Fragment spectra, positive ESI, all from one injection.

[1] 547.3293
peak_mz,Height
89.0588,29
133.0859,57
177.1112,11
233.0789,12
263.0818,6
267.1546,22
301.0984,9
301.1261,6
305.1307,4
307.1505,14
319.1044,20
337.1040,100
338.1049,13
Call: The ion is C24H51O13+. Some main peaks are unassigned, so the spectrum may be mixed. tR 201 s.

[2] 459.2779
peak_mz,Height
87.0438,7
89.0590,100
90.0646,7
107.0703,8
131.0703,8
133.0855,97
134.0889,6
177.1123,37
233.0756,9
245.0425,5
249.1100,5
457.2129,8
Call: Likely decaethylene glycol, OCCOCCOCCOCCOCCOCCOCCOCCOCCOCCO (C20H42O11, [M+H]+). Likely class: Organooxygen compounds. tR 187 s.
Candidates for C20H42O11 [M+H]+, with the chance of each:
decaethylene glycol, OCCOCCOCCOCCOCCOCCOCCOCCOCCOCCO: 90%
none of these: 10%
Peak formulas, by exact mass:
87.0438: C4H7O2+
89.0590: C4H9O2+ (*CCOCCO)
107.0703: C4H11O3+ (*OCCOCCO)
131.0703: C6H11O3+
133.0855: C6H13O3+ (*CCOCCOCCO)
177.1123: C8H17O4+ (*CCOCCOCCOCCO)
249.1100: C14H17O4+

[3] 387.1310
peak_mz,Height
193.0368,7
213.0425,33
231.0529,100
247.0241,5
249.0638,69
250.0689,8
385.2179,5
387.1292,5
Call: Candidate ion formulas, none certain: C18H19N4O6+ 0.21. tR 182 s.

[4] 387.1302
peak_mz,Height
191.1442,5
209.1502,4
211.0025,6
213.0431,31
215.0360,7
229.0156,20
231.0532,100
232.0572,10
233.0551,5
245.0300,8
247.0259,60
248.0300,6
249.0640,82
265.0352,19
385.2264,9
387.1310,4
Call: Candidate ion formulas, none certain: C18H19N4O6+ 0.14. tR 183 s.

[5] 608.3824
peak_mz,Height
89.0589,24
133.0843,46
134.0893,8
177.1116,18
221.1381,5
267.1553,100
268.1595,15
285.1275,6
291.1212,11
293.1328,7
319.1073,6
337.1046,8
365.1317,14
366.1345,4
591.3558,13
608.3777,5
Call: The ion is C26H58NO14+. Likely class: Organooxygen compounds. tR 205 s.
Peak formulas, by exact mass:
89.0589: C4H9O2+
133.0843: C6H13O3+
177.1116: C8H17O4+
221.1381: C10H21O5+
285.1275: C21H17O+
291.1212: C16H19O5+
365.1317: C11H25O13+
591.3558: C26H55O14+

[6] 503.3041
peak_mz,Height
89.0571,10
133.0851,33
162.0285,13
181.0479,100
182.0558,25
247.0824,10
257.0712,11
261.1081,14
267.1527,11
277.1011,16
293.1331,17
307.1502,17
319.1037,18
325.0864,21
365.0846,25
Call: The ion is C22H47O12+. A better scan would help confirm this. Some main peaks are unassigned, so the spectrum may be mixed. tR 198 s.

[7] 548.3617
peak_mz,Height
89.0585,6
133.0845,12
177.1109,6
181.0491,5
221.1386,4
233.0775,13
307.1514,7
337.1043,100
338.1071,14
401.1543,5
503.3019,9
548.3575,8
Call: Tentative composition C24H54NO12+. A better scan would help confirm this. Some main peaks are unassigned, so the spectrum may be mixed. tR 195 s.

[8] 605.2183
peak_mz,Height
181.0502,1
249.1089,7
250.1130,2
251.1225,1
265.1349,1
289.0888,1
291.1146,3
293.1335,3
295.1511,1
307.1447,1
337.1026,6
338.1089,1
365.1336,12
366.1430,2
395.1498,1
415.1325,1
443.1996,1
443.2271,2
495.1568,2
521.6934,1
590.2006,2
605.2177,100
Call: [M+Na]+ of C28H38O13; a weak lead is Lyoniresinol 9'-glucoside, COc1cc(C2c3c(cc(OC)c(O)c3OC)CC(CO)C2COC2OC(CO)C(O)C(O)C2O)cc(OC)c1O or something close to it. A better scan would help confirm this. tR 188 s.
Candidates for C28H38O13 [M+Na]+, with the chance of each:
Lyoniresinol 9'-glucoside, COc1cc(C2c3c(cc(OC)c(O)c3OC)CC(CO)C2COC2OC(CO)C(O)C(O)C2O)cc(OC)c1O: 35%
Lyoniresinol 9-glucoside, COc1cc(C2c3c(cc(OC)c(O)c3OC)CC(COC3OC(CO)C(O)C(O)C3O)C2CO)cc(OC)c1O: 7%
none of these: 58%
Peak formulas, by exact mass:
181.0502: C9H9O4+
249.1089: C12H18NaO4+
337.1026: C18H18NaO5+
415.1325: C20H24NaO8+
443.1996: C23H32NaO7+
605.2177: C28H38NaO13+ precursor

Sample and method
Organism: Homo sapiens
Acquired on: maXis
Preparation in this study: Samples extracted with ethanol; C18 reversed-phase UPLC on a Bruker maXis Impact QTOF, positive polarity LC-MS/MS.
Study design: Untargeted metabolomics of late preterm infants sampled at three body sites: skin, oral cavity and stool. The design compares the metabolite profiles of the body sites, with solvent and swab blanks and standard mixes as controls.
Material: skin swab
Method: C18 RP-UPLC maXis Impact positive mode
Clinical group: healthy late preterm infant
Tags: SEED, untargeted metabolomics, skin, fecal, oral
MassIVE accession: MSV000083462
